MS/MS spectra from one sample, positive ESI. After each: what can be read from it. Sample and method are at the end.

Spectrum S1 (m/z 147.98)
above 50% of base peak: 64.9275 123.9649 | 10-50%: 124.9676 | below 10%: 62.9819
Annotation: Reads as inorganic or metal-containing ion. (p = 0.80). RT = 198 s

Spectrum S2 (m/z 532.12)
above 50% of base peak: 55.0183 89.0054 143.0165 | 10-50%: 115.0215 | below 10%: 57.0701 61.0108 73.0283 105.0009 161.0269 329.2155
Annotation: Small ions: 73.0283 C3H5O2+, 57.0701 C4H9+, 55.0183 C3H3O+. RT = 199 s

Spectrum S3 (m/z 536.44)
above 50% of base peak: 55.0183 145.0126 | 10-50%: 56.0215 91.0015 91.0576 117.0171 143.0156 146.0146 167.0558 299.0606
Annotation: Small ions: 55.0183 C3H3O+. RT = 200 s

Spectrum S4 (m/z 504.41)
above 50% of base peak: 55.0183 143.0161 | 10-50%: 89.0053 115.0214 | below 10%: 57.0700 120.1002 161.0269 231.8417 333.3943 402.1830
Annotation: Small ions: 57.0700 C4H9+, 55.0183 C3H3O+. RT = 200 s

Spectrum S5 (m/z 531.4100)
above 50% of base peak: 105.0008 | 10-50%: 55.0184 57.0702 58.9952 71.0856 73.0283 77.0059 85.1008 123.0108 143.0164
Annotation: Small ions: 85.1008 C6H13+, 73.0283 C3H5O2+, 71.0856 C5H11+, 57.0702 C4H9+. RT = 201 s

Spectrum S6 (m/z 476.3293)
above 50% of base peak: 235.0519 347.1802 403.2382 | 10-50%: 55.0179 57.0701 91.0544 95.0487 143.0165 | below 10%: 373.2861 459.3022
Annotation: Small ions: 95.0487 C6H7O+, 91.0544 C7H7+, 57.0701 C4H9+, 55.0179 C3H3O+. RT = 203 s

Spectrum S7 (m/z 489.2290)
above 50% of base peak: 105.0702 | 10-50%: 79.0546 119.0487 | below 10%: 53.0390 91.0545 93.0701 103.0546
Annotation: Small ions: 105.0702 C8H9+, 103.0546 C8H7+, 91.0545 C7H7+, 79.0546 C6H7+, 53.0390 C4H5+. RT = 203 s

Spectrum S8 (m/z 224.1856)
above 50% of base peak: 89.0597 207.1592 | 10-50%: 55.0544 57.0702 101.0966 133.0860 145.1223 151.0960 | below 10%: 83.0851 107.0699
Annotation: Small ions: 107.0699 C4H11O3+. RT = 204 s

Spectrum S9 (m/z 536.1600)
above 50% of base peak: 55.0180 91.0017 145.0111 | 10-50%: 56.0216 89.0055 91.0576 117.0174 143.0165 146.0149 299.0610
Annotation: Small ions: 55.0180 C3H3O+. RT = 205 s

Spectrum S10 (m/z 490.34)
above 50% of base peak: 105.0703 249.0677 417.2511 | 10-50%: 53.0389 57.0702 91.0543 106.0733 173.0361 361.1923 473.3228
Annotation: Small ions: 105.0703 C8H9+, 91.0543 C7H7+, 57.0702 C4H9+, 53.0389 C4H5+. RT = 205 s

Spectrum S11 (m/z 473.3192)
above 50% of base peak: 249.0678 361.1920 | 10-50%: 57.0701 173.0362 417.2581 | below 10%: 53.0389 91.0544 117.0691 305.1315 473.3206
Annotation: Small ions: 91.0544 C7H7+, 57.0701 C4H9+. RT = 206 s

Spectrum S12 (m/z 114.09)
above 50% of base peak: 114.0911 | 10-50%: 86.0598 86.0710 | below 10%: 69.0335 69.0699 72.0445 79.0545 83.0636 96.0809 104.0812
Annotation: Small ions: 96.0809 C6H10N+, 86.0710 C3H8N3+, 86.0598 C4H8NO+, 72.0445 C3H6NO+, 69.0699 C5H9+, 69.0335 C4H5O+. RT = 206 s

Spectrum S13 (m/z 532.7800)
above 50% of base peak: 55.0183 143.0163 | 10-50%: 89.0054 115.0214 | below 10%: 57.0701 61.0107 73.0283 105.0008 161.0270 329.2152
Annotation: Small ions: 73.0283 C3H5O2+, 57.0701 C4H9+, 55.0183 C3H3O+. RT = 206 s

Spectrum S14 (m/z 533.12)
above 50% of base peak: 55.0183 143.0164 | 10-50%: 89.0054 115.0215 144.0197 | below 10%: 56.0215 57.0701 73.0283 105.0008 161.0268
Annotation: Small ions: 73.0283 C3H5O2+, 55.0183 C3H3O+. RT = 206 s

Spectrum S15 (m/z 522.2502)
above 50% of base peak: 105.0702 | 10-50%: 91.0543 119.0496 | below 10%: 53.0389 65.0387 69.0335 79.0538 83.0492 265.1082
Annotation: Small ions: 105.0702 C8H9+, 91.0543 C7H7+, 79.0538 C6H7+, 69.0335 C4H5O+, 65.0387 C5H5+, 53.0389 C4H5+. Often a marker: 91.0543 (benzyl or tropylium); isomers are possible. RT = 208 s

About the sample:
Organism: Homo sapiens
Acquired on: Q Exactive
Study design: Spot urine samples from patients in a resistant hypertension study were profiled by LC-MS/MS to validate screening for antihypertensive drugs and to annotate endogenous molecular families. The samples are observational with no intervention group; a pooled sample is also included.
Extract: chloroform/methanol/water (1:3:1)
Material: urine
Method: pHILIC, Q Exactive, positive mode MS/MS
Clinical group: resistant hypertension patients
Smoking: NonSmoker
Title: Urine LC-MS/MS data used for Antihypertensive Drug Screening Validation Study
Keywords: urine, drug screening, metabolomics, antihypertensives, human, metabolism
